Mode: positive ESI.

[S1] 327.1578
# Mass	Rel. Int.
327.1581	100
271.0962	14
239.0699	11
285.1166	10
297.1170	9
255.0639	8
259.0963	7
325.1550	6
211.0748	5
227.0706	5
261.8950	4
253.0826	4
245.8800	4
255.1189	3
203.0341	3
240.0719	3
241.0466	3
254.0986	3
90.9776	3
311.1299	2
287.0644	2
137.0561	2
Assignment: The ion is C20H23O4+. A better scan would help confirm this. It comes off at 797 s.

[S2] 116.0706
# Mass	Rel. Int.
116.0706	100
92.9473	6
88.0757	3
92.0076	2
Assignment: Ion C5H10NO2+, likely [M+H]+ of C5H9NO2; structure open. It comes off at 798 s.

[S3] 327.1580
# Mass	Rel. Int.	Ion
327.1595	100	C20H23O4+ precursor
239.0710	29	C15H11O3+ (loss of C5H12O)
297.1123	22	C18H17O4+ (loss of C2H6)
271.0976	21	C16H15O4+ (loss of C4H8)
285.1137	15	C17H17O4+ (loss of C3H6)
259.0951	11
325.1593	10
298.1162	9
241.0507	8	C14H9O4+ (loss of C6H14)
325.1986	6
261.8955	6
325.1297	6
240.0764	5
211.0799	5
272.1030	5
137.0610	5
123.0424	4
263.8918	4
253.0901	4
181.0850	4	C10H13O3+
255.0632	4
311.1265	4	C19H19O4+ (loss of CH4)
Assignment: Best ion formula, uncertain: C20H23O4+. Confidence 0.68. It comes off at 799 s.
Candidates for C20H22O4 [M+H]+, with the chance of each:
Dentatin, C=CC(C)(C)c1c2c(c(OC)c3ccc(=O)oc13)C=CC(C)(C)O2 0.25
CC=CCc1c(C=Cc2ccc(O)c(OC)c2)cc(O)cc1OC 0.07
C=CCc1cc(O)c(O)c(-c2cc(CC=C)cc(OC)c2OC)c1 0.04
something else 0.64

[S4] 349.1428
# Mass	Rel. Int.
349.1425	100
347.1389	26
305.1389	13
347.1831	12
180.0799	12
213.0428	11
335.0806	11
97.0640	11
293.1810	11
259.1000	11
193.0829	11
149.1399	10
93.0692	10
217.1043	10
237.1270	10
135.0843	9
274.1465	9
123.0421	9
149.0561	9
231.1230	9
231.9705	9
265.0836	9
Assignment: Small ions: 149.1399 C5H17N4O+, 93.0692 C7H9+. It comes off at 799 s.

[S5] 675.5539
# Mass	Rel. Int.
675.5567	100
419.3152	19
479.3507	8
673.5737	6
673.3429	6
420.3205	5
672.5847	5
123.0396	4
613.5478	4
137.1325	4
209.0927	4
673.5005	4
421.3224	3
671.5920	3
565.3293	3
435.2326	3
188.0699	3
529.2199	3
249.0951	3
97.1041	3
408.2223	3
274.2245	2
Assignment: Small ions: 137.1325 C10H17+. It comes off at 800 s.

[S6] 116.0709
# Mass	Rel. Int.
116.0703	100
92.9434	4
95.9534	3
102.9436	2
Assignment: The ion is C5H10NO2+. It comes off at 803 s.

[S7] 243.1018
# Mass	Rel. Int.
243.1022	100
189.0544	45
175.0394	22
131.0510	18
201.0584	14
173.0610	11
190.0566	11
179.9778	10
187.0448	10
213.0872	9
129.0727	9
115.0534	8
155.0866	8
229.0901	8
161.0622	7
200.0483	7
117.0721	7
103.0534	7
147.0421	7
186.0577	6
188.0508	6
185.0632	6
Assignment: The ion is C15H15O3+. It comes off at 804 s.

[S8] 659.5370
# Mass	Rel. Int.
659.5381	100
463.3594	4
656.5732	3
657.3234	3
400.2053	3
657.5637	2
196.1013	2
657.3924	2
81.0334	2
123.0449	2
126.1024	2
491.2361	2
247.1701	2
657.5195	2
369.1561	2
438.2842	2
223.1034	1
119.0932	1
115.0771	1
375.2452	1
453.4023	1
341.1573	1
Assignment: Small ions: 126.1024 C6H12N3+, 123.0449 C7H7O2+. It comes off at 805 s.

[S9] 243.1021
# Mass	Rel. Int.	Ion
189.0556	100	C11H9O3+ (loss of C4H6)
243.1009	88	C15H15O3+ precursor
159.0411	31
187.0409	27
201.0544	26	C12H9O3+ (loss of C3H6)
131.0502	25	C9H7O+
226.1810	17
173.0611	13
214.0606	13
228.0790	13	C14H12O3+•
185.0589	11	C12H9O2+ (loss of C3H6O)
211.0723	10
199.0406	9
192.8722	9
179.9828	8
222.0125	8
152.0630	8
229.0912	8
171.9897	7
115.9622	7
165.0749	7
105.0685	6
Assignment: The ion is C15H15O3+. Likely class: Coumarins and derivatives. Confidence 0.99. It comes off at 805 s.
Candidates, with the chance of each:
Auraptenol, C=C(C)C(O)Cc1c(OC)ccc2ccc(=O)oc12 as [M+H-H2O]+ 0.30
Meranzin, COc1ccc2ccc(=O)oc2c1CC(O)C(C)(C)O as [M+H-2H2O]+ 0.07
Micromarin F, COc1ccc2ccc(=O)oc2c1CC=C(C)CO as [M+H-H2O]+ 0.07
something else 0.56

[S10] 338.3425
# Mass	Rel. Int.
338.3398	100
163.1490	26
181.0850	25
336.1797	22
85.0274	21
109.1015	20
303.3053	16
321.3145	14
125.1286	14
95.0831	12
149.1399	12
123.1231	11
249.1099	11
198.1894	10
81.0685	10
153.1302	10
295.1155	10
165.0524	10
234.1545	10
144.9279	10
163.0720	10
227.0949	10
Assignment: Best ion formula, uncertain: C22H44NO+. It comes off at 807 s.

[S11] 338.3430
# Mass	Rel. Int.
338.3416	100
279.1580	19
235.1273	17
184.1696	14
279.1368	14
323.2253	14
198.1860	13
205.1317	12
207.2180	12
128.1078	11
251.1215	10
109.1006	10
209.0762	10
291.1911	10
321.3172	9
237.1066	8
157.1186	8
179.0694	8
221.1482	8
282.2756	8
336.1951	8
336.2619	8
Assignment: Best ion formula, uncertain: C22H44NO+. A better scan would help confirm this. It comes off at 808 s.

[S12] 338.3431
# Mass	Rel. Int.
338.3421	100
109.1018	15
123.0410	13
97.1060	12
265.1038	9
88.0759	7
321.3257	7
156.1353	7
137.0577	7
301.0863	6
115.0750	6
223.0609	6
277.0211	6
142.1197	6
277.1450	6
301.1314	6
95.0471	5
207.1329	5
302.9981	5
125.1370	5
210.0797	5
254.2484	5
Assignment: The ion is C22H44NO+. A better scan would help confirm this. It comes off at 808 s.

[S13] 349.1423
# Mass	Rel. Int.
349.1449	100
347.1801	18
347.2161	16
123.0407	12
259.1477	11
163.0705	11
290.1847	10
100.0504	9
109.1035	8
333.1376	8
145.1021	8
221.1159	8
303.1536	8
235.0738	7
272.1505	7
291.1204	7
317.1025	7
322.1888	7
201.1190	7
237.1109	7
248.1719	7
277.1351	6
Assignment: Small ions: 145.1021 C11H13+, 100.0504 C3H6N3O+. It comes off at 810 s.

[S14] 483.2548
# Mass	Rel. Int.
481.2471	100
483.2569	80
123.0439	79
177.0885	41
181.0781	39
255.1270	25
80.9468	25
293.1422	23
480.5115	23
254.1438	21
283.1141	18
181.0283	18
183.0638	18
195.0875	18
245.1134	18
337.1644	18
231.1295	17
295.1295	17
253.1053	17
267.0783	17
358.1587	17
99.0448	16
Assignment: Small ions: 99.0448 C5H7O2+. It comes off at 810 s.

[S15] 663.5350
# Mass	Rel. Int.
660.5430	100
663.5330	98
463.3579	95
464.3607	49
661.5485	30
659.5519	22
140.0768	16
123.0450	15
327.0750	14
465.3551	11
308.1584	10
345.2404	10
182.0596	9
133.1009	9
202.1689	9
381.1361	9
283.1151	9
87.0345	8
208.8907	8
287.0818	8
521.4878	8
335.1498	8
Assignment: Best ion formula, uncertain: C42H72NaO4+. A better scan would help confirm this. It comes off at 811 s.

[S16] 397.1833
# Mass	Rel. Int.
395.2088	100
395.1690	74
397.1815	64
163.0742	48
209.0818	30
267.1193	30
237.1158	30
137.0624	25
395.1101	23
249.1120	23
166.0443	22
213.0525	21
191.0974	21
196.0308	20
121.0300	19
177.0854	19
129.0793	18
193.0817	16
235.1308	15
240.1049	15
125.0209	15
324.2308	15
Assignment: Best ion formula, uncertain: C18H30NaO8+. A better scan would help confirm this. It comes off at 811 s.

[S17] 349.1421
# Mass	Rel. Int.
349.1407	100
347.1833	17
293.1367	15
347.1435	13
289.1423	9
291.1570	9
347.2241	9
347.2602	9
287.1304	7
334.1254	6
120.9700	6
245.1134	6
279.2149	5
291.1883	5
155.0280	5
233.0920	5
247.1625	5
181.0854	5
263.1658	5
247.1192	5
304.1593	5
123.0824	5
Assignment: Best ion formula, uncertain: C20H22NaO4+. Another ion of the same compound would help confirm this. It comes off at 814 s.

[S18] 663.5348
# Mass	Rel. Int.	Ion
463.3553	100	C30H48NaO2+
663.5356	76	C42H72NaO4+ precursor
660.5498	47
661.5456	32
464.3632	21	C30H49NaO2+•
661.3228	15
342.1677	13
211.0934	13	C9H16NaO4+
363.1676	12
209.0790	11	C9H14NaO4+
284.0481	11
661.4451	10
337.1285	10
293.1353	10
475.0551	9
660.4439	9
373.2703	9	C22H38NaO3+
147.0009	8
155.1058	8	C9H15O2+
158.9894	8
181.0887	8
446.3422	8
Assignment: Best ion formula, uncertain: C42H72NaO4+. A better scan would help confirm this. Confidence 0.70. It comes off at 814 s.
Candidates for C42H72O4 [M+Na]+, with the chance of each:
C=C(C)C1CCC2(CO)C(O)CC3(C)C(CCC4C5(C)CCC(OC(=O)CCCCCCCCCCC)C(C)(C)C5CCC43C)C12 0.09
C=C1C(O)CC2(C)C(O)CC3(C)C(CCC4C5(C)CCC(OC(=O)CCCCCCCCCCC)C(C)(C)C5CCC43C)C2C1C 0.05
CCCCCCCCCCCC(=O)OC1CCC2(C)C(CCC3(C)C2CC=C2C4CC(C)(C)CCC4(CO)C(O)CC23C)C1(C)C 0.03
CCCCCCCCCCCC(=O)OC1CCC2(C)C(CCC3(C)C2CCC2=C4CC(C)(C)CCC4(CO)C(O)CC23C)C1(C)C 0.03
something else 0.80

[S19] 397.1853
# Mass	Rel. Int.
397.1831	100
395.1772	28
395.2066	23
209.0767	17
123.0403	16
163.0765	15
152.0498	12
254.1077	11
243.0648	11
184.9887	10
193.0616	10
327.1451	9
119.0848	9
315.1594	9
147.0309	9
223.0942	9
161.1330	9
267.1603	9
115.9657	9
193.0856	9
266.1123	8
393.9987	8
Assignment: Small ions: 161.1330 C12H17+, 119.0848 C9H11+. It comes off at 814 s.

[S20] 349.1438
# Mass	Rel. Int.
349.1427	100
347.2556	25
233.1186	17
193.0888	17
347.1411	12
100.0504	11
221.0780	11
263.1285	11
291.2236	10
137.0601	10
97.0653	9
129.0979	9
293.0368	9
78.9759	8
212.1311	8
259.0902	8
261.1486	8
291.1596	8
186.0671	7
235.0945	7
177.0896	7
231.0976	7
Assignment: Small ions: 100.0504 C3H6N3O+, 97.0653 C6H9O+. It comes off at 815 s.

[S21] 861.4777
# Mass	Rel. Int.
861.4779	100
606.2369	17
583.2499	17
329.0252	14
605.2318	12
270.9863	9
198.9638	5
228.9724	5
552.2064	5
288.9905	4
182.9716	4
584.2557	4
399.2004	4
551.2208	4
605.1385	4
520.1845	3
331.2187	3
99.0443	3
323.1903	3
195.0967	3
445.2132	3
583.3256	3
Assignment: Small ions: 99.0443 C5H7O2+. It comes off at 817 s.

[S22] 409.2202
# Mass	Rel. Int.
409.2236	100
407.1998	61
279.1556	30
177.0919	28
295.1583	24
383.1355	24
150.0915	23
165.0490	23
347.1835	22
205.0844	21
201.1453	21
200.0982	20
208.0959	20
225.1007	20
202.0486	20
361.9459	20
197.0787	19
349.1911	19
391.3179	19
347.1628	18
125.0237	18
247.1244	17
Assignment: Small ions: 150.0915 C9H12NO+, 125.0237 C6H5O3+. It comes off at 817 s.

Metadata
Source: Citrus sinensis
Acquired on: maXis 4G
Preparation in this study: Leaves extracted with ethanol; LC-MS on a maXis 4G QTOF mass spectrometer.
Method: maXis 4G LC-MS
Extract: ethanol
Material: leaf
Dataset: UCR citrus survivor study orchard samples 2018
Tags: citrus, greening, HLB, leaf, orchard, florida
